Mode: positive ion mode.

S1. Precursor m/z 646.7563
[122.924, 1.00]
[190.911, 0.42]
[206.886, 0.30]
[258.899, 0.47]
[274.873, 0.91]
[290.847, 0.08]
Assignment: Likely inorganic or metal-containing ion. Retention 1.8 min.

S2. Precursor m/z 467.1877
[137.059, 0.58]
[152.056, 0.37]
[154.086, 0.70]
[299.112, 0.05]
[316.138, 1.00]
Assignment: Best ion formula, uncertain: C21H32NaO10+. A better scan would help confirm this. Retention 1.9 min.

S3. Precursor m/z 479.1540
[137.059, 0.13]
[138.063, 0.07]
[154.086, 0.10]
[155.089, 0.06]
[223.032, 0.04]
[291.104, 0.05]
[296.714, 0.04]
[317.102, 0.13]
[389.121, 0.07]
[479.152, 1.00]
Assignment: Best ion formula, uncertain: C21H28NaO11+. Another ion of the same compound would help confirm this. Retention 1.9 min.

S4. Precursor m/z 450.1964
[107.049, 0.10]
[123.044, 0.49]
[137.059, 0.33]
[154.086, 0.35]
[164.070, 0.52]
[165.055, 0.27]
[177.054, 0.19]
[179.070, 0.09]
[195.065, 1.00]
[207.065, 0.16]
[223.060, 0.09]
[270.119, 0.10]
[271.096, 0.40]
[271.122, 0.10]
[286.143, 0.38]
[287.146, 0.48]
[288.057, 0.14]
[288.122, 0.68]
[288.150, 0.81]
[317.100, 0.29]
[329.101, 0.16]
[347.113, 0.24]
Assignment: By mass alone: 107.049 C7H7O+. Retention 1.9 min.

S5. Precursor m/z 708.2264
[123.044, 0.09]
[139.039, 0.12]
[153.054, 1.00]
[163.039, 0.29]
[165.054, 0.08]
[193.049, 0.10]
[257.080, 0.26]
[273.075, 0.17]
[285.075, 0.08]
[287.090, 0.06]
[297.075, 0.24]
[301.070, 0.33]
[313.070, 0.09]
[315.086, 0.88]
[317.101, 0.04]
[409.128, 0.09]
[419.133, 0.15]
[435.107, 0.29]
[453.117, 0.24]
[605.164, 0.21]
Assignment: Candidate ion formulas, none certain: C29H43NO17P+ (score 0.32, explains 100%). Retention 1.9 min.

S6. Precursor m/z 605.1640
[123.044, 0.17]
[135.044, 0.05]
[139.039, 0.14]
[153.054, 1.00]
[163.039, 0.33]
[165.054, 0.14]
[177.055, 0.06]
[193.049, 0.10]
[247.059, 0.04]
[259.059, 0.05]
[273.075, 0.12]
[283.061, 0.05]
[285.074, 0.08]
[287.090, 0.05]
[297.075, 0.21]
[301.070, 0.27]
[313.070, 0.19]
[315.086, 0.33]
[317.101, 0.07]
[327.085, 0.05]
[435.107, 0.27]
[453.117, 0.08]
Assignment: C32H29O12+; most likely C32H28O12 as [M+H]+. No structure assigned. Retention 2.0 min.
Assigned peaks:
- 453.117 = C24H21O9+ (C8H8O3 lost)
- 435.107 = C24H19O8+ (C8H10O4 lost)
- 327.085 = C18H15O6+
- 317.101 = C17H17O6+
- 315.086 = C17H15O6+
- 313.070 = C17H13O6+
- 301.070 = C16H13O6+
- 297.075 = C17H13O5+
- 283.061 = C16H11O5+
- 273.075 = C15H13O5+
- 193.049 = C10H9O4+
- 177.055 = C10H9O3+
- 165.054 = C9H9O3+
- 163.039 = C9H7O3+
- 153.054 = C8H9O3+
- 139.039 = C7H7O3+
- 135.044 = C8H7O2+
- 123.044 = C7H7O2+

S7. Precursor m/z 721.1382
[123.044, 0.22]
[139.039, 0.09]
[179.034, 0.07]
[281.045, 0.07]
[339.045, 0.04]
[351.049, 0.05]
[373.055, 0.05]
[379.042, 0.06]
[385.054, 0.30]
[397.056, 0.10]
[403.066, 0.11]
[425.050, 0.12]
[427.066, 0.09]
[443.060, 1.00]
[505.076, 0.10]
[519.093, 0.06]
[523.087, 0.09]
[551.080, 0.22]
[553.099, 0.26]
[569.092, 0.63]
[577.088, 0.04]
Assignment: Candidate ion formulas, none certain: C35H29O17+ (score 0.59, explains 97%); C28H34O20P+ (score 0.22, explains 100%); C33H30NaO17+ (score 0.11, explains 100%). The first would be C35H28O17 as [M+H]+. Under C35H29O17+: fragment formulas: 569.092 C27H21O14+, 553.099 C27H21O13+, 551.080 C27H19O13+, 523.087 C26H19O12+, 519.093 C27H19O11+, 505.076 C26H17O11+, 443.060 C21H15O11+, 427.066 C21H15O10+, 425.050 C21H13O10+, 403.066 C19H15O10+, 397.056 C20H13O9+, 385.054 C19H13O9+, 373.055 C18H13O9+, 351.049 C19H11O7+, 281.045 C16H9O5+, 179.034 C9H7O4+, 139.039 C7H7O3+, 123.044 C7H7O2+. Retention 2.4 min.

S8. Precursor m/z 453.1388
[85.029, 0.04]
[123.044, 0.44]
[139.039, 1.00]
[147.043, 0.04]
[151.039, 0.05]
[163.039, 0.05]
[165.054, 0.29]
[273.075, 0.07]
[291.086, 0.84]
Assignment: [M+H]+ of C21H24O11; a weak lead is Catechin 7-O-glucopyranoside, OCC1OC(Oc2cc(O)c3c(c2)OC(c2ccc(O)c(O)c2)C(O)C3)C(O)C(O)C1O or something close to it. Retention 2.9 min.
Chance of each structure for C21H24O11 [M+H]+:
- Catechin 7-O-glucopyranoside, OCC1OC(Oc2cc(O)c3c(c2)OC(c2ccc(O)c(O)c2)C(O)C3)C(O)C(O)C1O: 0.40
- Catechin-5-O-glucoside, OCC1OC(Oc2cc(O)cc3c2CC(O)C(c2ccc(O)c(O)c2)O3)C(O)C(O)C1O: 0.17
- Catechin 4'-O-glucopyranoside, OCC1OC(Oc2ccc(C3Oc4cc(O)cc(O)c4CC3O)cc2O)C(O)C(O)C1O: 0.07
- Catechin 3'-glucoside, OCC1OC(Oc2cc(C3Oc4cc(O)cc(O)c4CC3O)ccc2O)C(O)C(O)C1O: 0.05
- not listed: 0.31
Assigned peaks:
- 291.086 = C15H15O6+ (C6H10O5 lost)
- 273.075 = C15H13O5+ (C6H12O6 lost)
- 165.054 = C9H9O3+
- 163.039 = C9H7O3+
- 151.039 = C8H7O3+
- 147.043 = C9H7O2+
- 139.039 = C7H7O3+
- 123.044 = C7H7O2+
- 85.029 = C4H5O2+

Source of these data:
Source: Ceanothus americanus
Mass spectrometer: Orbitrap Fusion
Sample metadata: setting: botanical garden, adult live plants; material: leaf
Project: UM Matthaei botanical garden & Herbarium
